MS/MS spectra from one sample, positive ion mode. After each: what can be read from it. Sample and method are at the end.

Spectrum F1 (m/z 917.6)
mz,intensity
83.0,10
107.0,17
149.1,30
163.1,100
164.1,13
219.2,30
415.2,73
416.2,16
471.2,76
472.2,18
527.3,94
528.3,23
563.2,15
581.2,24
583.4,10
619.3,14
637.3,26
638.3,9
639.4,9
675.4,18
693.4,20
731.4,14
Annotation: Likely CC(C)(C)c1cc(CCC(=O)OCC(CO)(COC(=O)CCc2cc(C(C)(C)C)c(O)c(C(C)(C)C)c2)COC(=O)CCc2cc(C(C)(C)C)c(O)c(C(C)(C)C)c2)cc(C(C)(C)C)c1O (C56H84O10, [M+H]+). tR 5.4 min.
Ranked candidates for C56H84O10 [M+H]+: 72% CC(C)(C)c1cc(CCC(=O)OCC(CO)(COC(=O)CCc2cc(C(C)(C)C)c(O)c(C(C)(C)C)c2)COC(=O)CCc2cc(C(C)(C)C)c(O)c(C(C)(C)C)c2)cc(C(C)(C)C)c1O; 28% other

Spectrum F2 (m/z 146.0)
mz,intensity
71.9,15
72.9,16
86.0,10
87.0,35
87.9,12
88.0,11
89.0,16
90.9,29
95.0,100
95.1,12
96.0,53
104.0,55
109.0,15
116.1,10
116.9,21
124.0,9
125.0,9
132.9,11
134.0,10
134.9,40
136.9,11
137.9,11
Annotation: Reads as inorganic or metal-containing ion. A better scan would help confirm this. tR 2.0 min.

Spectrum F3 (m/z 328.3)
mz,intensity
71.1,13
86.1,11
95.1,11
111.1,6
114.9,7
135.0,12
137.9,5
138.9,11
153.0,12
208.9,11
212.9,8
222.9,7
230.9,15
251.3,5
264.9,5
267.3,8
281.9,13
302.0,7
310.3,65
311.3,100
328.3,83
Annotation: C20H42NO2+; most likely C20H41NO2 as [M+H]+. No structure assigned. tR 4.7 min.

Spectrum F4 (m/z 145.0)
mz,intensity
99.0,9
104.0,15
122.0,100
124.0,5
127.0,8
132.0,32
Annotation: Reads as inorganic or metal-containing ion. tR 6.8 min.

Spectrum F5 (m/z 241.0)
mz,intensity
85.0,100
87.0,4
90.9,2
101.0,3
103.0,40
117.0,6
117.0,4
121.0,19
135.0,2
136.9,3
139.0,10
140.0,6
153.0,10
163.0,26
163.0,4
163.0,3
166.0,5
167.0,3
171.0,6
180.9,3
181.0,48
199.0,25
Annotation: Reads as inorganic or metal-containing ion. tR 1.7 min.

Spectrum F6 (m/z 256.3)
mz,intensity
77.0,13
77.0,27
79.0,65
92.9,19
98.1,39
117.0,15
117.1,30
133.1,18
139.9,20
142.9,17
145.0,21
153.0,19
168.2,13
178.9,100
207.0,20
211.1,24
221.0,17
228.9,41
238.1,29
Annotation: Tentative composition C16H34NO+. A better scan would help confirm this. tR 5.0 min.

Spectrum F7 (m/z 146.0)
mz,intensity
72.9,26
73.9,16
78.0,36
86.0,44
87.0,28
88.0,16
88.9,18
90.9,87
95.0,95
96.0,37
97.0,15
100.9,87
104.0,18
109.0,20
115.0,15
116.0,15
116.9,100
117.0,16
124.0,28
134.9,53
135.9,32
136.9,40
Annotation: Reads as inorganic or metal-containing ion. A better scan would help confirm this. tR 0.8 min.

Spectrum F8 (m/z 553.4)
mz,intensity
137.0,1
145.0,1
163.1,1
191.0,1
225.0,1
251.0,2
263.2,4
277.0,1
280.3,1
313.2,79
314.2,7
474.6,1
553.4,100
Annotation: C30H58NaO5S+; most likely C30H58O5S as [M+Na]+. No structure assigned. tR 5.8 min.
Ranked candidates for C30H58O5S [M+Na]+: 37% Didodecyl 3,3'-sulphinylbispropionate, CCCCCCCCCCCCOC(=O)CC[S+]([O-])CCC(=O)OCCCCCCCCCCCC; 63% other

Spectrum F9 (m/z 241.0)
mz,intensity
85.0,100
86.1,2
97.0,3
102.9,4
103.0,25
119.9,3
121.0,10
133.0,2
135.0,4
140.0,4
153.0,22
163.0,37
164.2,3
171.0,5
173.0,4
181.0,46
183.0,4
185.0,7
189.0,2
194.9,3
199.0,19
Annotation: Reads as inorganic or metal-containing ion. tR 0.6 min.

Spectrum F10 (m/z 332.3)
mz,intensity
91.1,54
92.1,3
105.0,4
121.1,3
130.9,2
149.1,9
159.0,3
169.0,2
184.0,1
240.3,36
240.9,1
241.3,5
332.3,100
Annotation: [M]+ of C23H42N; probably Benzyl-dimethyl-tetradecylammonium, CCCCCCCCCCCCCC[N+](C)(C)Cc1ccccc1 or a near isomer. A better scan would help confirm this. tR 4.0 min.
Ranked candidates: 42% Benzyl-dimethyl-tetradecylammonium, CCCCCCCCCCCCCC[N+](C)(C)Cc1ccccc1 as [M]+; 6% Piptamine(antibiotic), CCCCCCCCCCCCCCCN(C)Cc1ccccc1 as [M+H]+; 5% N-benzylhexadecan-1-amine, CCCCCCCCCCCCCCCCNCc1ccccc1 as [M+H]+; 47% other

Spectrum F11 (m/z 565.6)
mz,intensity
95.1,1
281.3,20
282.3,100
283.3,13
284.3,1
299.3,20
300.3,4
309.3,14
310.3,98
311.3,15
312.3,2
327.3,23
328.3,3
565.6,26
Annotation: [M+H]+ of C36H72N2O2; probably N-[2-(hexadecanoylamino)ethyl]octadecanamide, CCCCCCCCCCCCCCCCCC(=O)NCCNC(=O)CCCCCCCCCCCCCCC or a near isomer. Class: Fatty Acyls. tR 5.7 min.
Ranked candidates for C36H72N2O2 [M+H]+: 73% N-[2-(hexadecanoylamino)ethyl]octadecanamide, CCCCCCCCCCCCCCCCCC(=O)NCCNC(=O)CCCCCCCCCCCCCCC; 27% other

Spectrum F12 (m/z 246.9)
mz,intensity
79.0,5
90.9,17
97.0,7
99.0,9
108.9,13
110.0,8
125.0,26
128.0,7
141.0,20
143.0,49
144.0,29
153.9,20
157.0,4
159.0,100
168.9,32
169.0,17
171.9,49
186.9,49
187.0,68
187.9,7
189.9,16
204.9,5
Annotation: Reads as inorganic or metal-containing ion. A better scan would help confirm this. tR 2.6 min.

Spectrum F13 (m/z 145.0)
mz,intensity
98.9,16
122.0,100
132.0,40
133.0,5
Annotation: Reads as inorganic or metal-containing ion. A better scan would help confirm this. tR 5.3 min.

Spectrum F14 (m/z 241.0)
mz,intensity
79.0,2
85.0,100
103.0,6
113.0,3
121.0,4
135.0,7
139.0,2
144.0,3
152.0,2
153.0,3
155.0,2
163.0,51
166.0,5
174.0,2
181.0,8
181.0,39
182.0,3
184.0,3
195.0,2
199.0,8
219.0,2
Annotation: Reads as inorganic or metal-containing ion. tR 1.1 min.

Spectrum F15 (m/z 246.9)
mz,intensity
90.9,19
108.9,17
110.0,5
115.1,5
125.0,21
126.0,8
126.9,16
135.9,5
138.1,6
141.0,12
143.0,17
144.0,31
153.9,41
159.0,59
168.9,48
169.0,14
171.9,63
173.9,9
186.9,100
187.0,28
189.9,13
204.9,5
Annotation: Reads as inorganic or metal-containing ion. A better scan would help confirm this. tR 3.7 min.

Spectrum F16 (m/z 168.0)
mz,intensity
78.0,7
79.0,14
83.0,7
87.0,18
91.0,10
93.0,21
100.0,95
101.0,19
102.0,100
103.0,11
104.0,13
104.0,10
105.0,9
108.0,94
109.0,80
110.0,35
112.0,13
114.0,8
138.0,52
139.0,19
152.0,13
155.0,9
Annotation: Likely magnesium adduct ion: MgC5H8N2OS+. tR 1.4 min.

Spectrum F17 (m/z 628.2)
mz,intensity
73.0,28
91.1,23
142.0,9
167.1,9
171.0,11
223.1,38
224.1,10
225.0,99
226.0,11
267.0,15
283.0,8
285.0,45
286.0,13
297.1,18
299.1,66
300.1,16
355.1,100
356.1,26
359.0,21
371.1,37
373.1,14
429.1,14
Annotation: Reads as siloxane background ion. tR 5.1 min.

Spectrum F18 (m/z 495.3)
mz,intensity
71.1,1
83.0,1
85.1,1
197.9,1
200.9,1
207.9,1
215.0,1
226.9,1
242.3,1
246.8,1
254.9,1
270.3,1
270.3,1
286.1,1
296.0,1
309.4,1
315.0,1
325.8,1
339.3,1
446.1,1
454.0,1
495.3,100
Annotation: The ion is C29H45NaO3P+. This ion alone may not settle the call. tR 5.2 min.

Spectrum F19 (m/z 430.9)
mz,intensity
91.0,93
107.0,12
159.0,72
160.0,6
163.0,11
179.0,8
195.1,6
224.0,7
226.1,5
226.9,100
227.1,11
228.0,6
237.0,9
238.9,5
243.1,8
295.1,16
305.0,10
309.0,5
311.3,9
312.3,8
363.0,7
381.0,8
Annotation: Reads as inorganic or metal-containing ion. tR 7.3 min.

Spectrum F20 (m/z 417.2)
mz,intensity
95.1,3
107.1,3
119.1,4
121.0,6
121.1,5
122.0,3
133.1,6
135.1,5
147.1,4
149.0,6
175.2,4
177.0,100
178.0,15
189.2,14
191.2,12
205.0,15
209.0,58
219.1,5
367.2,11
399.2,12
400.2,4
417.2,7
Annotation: C24H33O6+; most likely C24H32O6 as [M+H]+. No structure assigned. tR 3.6 min.
Ranked candidates for C24H32O6 [M+H]+: 26% Stachartin G, COC1OC(=O)c2c1cc(O)c1c2OC2(C1)C(C)CCC1C(C)(C)C(O)CCC12C; 74% other

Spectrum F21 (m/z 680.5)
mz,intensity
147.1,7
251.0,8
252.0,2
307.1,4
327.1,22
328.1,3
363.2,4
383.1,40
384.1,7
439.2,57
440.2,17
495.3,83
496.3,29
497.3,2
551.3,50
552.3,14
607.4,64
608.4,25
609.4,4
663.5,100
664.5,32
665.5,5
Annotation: Likely Tris(2,4-di-tert-butylphenyl)phosphate, CC(C)(C)c1ccc(OP(=O)(Oc2ccc(C(C)(C)C)cc2C(C)(C)C)Oc2ccc(C(C)(C)C)cc2C(C)(C)C)c(C(C)(C)C)c1 (C42H63O4P, [M+NH4]+). Class: Organic phosphoric acids and derivatives. tR 6.9 min.
Ranked candidates for C42H63O4P [M+NH4]+: 85% Tris(2,4-di-tert-butylphenyl)phosphate, CC(C)(C)c1ccc(OP(=O)(Oc2ccc(C(C)(C)C)cc2C(C)(C)C)Oc2ccc(C(C)(C)C)cc2C(C)(C)C)c(C(C)(C)C)c1; 15% other

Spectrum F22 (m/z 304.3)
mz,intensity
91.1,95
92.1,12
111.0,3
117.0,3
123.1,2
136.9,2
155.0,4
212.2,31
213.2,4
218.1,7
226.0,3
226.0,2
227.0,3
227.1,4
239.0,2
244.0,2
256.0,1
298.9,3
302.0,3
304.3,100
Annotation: Tentative composition C21H38N+. A better scan would help confirm this. tR 3.7 min.

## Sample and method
Acquired on: Maxis II HD Bruker q-TOF
Sample metadata: run type: standard
Data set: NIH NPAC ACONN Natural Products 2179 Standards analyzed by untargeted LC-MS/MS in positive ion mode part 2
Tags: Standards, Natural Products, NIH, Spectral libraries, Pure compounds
